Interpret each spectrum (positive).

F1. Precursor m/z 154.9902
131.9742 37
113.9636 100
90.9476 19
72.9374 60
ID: Reads as inorganic or metal-containing ion. (p = 0.80). Elutes at 36 s.

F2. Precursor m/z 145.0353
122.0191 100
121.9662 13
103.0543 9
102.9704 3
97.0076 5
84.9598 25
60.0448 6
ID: Unassigned. Elutes at 43 s.

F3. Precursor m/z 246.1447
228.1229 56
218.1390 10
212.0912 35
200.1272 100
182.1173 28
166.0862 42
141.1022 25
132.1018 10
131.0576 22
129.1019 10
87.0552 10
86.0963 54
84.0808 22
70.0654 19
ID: Ion C10H20N3O4+, likely [M+H]+ of C10H19N3O4; structure open. Elutes at 34 s.

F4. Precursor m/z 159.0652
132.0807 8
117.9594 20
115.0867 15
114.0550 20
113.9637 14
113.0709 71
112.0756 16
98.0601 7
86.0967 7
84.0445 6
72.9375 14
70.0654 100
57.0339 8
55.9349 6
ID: Fragments with one fitting formula: 114.0550 C5H8NO2+, 113.0709 C5H9N2O+, 98.0601 C5H8NO+, 84.0445 C4H6NO+, 57.0339 C3H5O+. Elutes at 35 s.

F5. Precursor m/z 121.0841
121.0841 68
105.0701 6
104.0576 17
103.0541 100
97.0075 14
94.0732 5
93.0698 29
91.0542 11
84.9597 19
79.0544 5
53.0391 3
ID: Ion formula C8H10N+; adduct and structure open. The selected precursor is its M+1 isotope peak. (p = 0.98). Elutes at 41 s.

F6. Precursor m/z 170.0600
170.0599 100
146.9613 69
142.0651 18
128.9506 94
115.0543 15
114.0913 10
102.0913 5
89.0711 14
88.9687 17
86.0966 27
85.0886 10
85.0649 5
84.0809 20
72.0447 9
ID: Ion formula C11H8NO+; adduct and structure open. A better scan would help confirm this. Much of the strong signal is not assigned to this ion. Elutes at 52 s.

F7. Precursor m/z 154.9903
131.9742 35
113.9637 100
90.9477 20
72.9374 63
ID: Reads as inorganic or metal-containing ion. (p = 0.80). Elutes at 80 s.

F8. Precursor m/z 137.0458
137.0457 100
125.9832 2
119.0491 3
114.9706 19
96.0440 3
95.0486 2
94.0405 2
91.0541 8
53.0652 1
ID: Ion formula C5H5N4O+; adduct and structure open. A better scan would help confirm this. Elutes at 51 s.

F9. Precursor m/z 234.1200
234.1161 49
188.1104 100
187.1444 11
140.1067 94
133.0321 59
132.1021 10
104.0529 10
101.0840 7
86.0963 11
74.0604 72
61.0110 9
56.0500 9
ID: Fragments with one fitting formula: 140.1067 C8H14NO+, 132.1021 C6H14NO2+, 86.0963 C5H12N+, 74.0604 C3H8NO+, 56.0500 C3H6N+. Elutes at 41 s.

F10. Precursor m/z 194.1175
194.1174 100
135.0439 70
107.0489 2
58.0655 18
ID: Tentatively (4-carboxyphenyl)methyl-trimethylazanium, C[N+](C)(C)Cc1ccc(C(=O)O)cc1 (C11H16NO2, [M]+). (p = 0.58). Elutes at 60 s.
Peak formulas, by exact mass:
m/z 58.0655 C3H8N+
m/z 135.0439 C8H7O2+
m/z 194.1174 C11H16NO2+ (precursor)
Possible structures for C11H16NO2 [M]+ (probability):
(4-carboxyphenyl)methyl-trimethylazanium, C[N+](C)(C)Cc1ccc(C(=O)O)cc1: 0.58
(3-carboxyphenyl)methyl-trimethylazanium, C[N+](C)(C)Cc1cccc(C(=O)O)c1: 0.06
other: 0.36

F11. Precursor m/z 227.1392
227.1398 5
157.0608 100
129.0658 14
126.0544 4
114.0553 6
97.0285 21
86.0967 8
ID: Tentatively pentobarbital, CCCC(C)C1(CC)C(=O)NC(=O)NC1=O (C11H18N2O3, [M+H]+). (p = 0.62). Elutes at 86 s.
Peak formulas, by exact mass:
m/z 86.0967 C5H12N+
m/z 97.0285 C5H5O2+
m/z 114.0553 C5H8NO2+
m/z 126.0544 C6H8NO2+
m/z 129.0658 C5H9N2O2+
m/z 157.0608 C6H9N2O3+
m/z 227.1398 C11H19N2O3+ (precursor)
Possible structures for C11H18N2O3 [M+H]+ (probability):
pentobarbital, CCCC(C)C1(CC)C(=O)NC(=O)NC1=O: 0.62
Amobarbital, CCC1(CCC(C)C)C(=O)N=C(O)NC1=O: 0.14
5-ethyl-5-pentan-3-yl-1,3-diazinane-2,4,6-trione, CCC(CC)C1(CC)C(=O)NC(=O)NC1=O: 0.08
other: 0.16

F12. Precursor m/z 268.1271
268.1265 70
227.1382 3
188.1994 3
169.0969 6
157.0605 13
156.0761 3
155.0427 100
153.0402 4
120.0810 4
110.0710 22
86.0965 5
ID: Ion C10H19N3NaO4+, likely [M+Na]+ of C10H19N3O4; structure open. (p = 0.74). Elutes at 34 s.
Peak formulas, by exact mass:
m/z 86.0965 C5H12N+
m/z 110.0710 C5H8N3+
m/z 155.0427 C4H8N2NaO3+
m/z 157.0605 C6H9N2O3+
m/z 169.0969 C8H13N2O2+
m/z 268.1265 C10H19N3NaO4+ (precursor)

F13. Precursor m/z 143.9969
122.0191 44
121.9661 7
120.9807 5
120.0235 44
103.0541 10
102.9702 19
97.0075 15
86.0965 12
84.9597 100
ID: Reads as inorganic or metal-containing ion. A better scan would help confirm this. (p = 0.78). Elutes at 43 s.

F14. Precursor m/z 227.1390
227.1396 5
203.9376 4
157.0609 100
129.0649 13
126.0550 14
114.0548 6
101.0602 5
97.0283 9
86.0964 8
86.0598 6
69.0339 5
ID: Tentatively pentobarbital, CCCC(C)C1(CC)C(=O)NC(=O)NC1=O (C11H18N2O3, [M+H]+). (p = 0.62). Elutes at 65 s.
Peak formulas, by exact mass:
m/z 69.0339 C4H5O+
m/z 86.0598 C4H8NO+
m/z 86.0964 C5H12N+
m/z 97.0283 C5H5O2+
m/z 101.0602 C5H9O2+
m/z 114.0548 C5H8NO2+
m/z 126.0550 C6H8NO2+
m/z 129.0649 C5H9N2O2+
m/z 157.0609 C6H9N2O3+
m/z 227.1396 C11H19N2O3+ (precursor)
Possible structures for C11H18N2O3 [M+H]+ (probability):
pentobarbital, CCCC(C)C1(CC)C(=O)NC(=O)NC1=O: 0.62
Amobarbital, CCC1(CCC(C)C)C(=O)N=C(O)NC1=O: 0.14
5-ethyl-5-pentan-3-yl-1,3-diazinane-2,4,6-trione, CCC(CC)C1(CC)C(=O)NC(=O)NC1=O: 0.08
other: 0.16

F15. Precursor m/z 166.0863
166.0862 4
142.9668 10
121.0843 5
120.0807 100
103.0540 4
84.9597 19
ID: Ion C9H12NO2+, likely [M+H]+ of C9H11NO2; structure open. A better scan would help confirm this. (p = 0.74). Elutes at 39 s.
Peak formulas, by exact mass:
m/z 103.0540 C8H7+
m/z 120.0807 C8H10N+
m/z 166.0862 C9H12NO2+ (precursor)
Possible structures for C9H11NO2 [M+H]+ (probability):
Phenylalanine, NC(Cc1ccccc1)C(=O)O: 0.29
other: 0.71

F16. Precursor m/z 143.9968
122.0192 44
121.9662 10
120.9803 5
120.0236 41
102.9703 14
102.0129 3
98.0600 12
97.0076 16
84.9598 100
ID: Reads as inorganic or metal-containing ion. A better scan would help confirm this. (p = 0.78). Elutes at 68 s.

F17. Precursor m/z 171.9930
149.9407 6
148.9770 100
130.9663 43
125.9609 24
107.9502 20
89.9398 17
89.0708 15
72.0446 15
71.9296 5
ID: Reads as inorganic or metal-containing ion. (p = 0.80). Elutes at 43 s.

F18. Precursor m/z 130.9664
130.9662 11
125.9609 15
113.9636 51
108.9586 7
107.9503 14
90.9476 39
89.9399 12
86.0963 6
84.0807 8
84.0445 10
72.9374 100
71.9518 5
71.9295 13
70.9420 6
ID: Reads as inorganic or metal-containing ion. (p = 0.80). Elutes at 52 s.

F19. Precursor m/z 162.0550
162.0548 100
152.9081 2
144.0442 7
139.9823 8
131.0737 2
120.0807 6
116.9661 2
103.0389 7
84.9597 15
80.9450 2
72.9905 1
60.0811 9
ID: Ion formula C9H8NO2+; adduct and structure open. Elutes at 37 s.

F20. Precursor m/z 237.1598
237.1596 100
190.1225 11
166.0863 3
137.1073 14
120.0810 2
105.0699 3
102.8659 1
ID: Best ion formula, uncertain: C13H21N2O2+. (p = 0.70). Elutes at 62 s.
Peak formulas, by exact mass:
m/z 105.0699 C8H9+
m/z 120.0810 C8H10N+
m/z 137.1073 C8H13N2+
m/z 166.0863 C9H12NO2+
m/z 190.1225 C12H16NO+
m/z 237.1596 C13H21N2O2+ (precursor)

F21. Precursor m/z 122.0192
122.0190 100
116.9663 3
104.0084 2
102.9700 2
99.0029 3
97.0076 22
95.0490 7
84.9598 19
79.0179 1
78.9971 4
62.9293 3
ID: Neutral losses: H2O to 104.0084. Elutes at 63 s.

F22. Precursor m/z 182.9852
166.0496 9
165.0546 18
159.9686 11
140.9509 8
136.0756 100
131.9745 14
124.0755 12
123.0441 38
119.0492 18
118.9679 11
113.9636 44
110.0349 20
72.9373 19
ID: Likely iron adduct ion: FeC5H7N2O2+. A better scan would help confirm this. (p = 0.76). Elutes at 37 s.

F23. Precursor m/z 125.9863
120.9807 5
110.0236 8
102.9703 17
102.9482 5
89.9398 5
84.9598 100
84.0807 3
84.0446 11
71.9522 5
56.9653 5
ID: Likely calcium adduct ion: CaC3H4NO2+. (p = 0.65). Elutes at 37 s.

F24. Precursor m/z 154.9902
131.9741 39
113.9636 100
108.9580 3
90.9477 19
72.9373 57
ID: Reads as inorganic or metal-containing ion. (p = 0.80). Elutes at 59 s.

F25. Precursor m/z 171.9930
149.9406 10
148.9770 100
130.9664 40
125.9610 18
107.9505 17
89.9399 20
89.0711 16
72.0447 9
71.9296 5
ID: Reads as inorganic or metal-containing ion. (p = 0.80). Elutes at 84 s.

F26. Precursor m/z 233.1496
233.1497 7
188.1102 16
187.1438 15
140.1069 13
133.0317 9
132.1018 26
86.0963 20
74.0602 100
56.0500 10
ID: Ion C10H21N2O4+, likely [M+H]+ of C10H20N2O4; structure open. Class: Carboxylic acids and derivatives. (p = 0.97). Elutes at 36 s.
Peak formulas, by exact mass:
m/z 56.0500 C3H6N+
m/z 74.0602 C3H8NO+
m/z 86.0963 C5H12N+
m/z 132.1018 C6H14NO2+
m/z 140.1069 C8H14NO+
m/z 187.1438 C9H19N2O2+
m/z 233.1497 C10H21N2O4+ (precursor)
Possible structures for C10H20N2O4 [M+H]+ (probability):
Threonylleucine, CC(C)CC(NC(=O)C(N)C(C)O)C(=O)O: 0.30
Thr-Ile, CCC(C)C(NC(=O)C(N)C(C)O)C(=O)O: 0.10
other: 0.60

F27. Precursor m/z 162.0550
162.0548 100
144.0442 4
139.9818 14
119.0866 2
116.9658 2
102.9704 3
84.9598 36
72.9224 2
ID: Reads as metal adduct ion. (p = 0.53). Elutes at 63 s.

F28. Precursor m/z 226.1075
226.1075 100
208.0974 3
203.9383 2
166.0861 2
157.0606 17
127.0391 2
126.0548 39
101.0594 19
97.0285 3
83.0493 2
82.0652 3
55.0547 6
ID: Best ion formula, uncertain: C11H16NO4+. (p = 0.63). Elutes at 46 s.
Peak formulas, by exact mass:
m/z 55.0547 C4H7+
m/z 82.0652 C5H8N+
m/z 83.0493 C5H7O+
m/z 97.0285 C5H5O2+
m/z 101.0594 C5H9O2+
m/z 126.0548 C6H8NO2+
m/z 127.0391 C6H7O3+
m/z 166.0861 C9H12NO2+
m/z 208.0974 C11H14NO3+
m/z 226.1075 C11H16NO4+ (precursor)
Possible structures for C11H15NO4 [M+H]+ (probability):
5-(3-hydroxy-2-methyl-4-oxo-1-pyridinyl)pentanoic acid, Cc1c(O)c(=O)ccn1CCCCC(=O)O: 0.35
other: 0.65

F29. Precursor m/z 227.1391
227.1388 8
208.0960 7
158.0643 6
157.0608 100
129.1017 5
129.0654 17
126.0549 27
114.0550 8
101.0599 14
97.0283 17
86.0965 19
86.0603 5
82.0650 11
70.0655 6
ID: Tentatively pentobarbital, CCCC(C)C1(CC)C(=O)NC(=O)NC1=O (C11H18N2O3, [M+H]+). (p = 0.60). Elutes at 35 s.
Peak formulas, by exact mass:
m/z 70.0655 C4H8N+
m/z 82.0650 C5H8N+
m/z 86.0603 C4H8NO+
m/z 86.0965 C5H12N+
m/z 97.0283 C5H5O2+
m/z 101.0599 C5H9O2+
m/z 114.0550 C5H8NO2+
m/z 126.0549 C6H8NO2+
m/z 129.0654 C5H9N2O2+
m/z 129.1017 C6H13N2O+
m/z 157.0608 C6H9N2O3+
m/z 227.1388 C11H19N2O3+ (precursor)
Possible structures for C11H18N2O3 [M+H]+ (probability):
pentobarbital, CCCC(C)C1(CC)C(=O)NC(=O)NC1=O: 0.60
Amobarbital, CCC1(CCC(C)C)C(=O)N=C(O)NC1=O: 0.14
5-ethyl-5-pentan-3-yl-1,3-diazinane-2,4,6-trione, CCC(CC)C1(CC)C(=O)NC(=O)NC1=O: 0.08
other: 0.18

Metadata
Species: Rattus
MS platform: Q Exactive
Preparation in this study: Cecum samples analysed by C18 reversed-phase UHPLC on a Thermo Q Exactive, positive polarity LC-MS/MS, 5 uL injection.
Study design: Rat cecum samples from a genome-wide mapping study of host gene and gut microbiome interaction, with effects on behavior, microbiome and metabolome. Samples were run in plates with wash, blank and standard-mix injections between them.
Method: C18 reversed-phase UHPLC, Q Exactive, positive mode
Material: cecum
Title: SEED - Rat Cecum
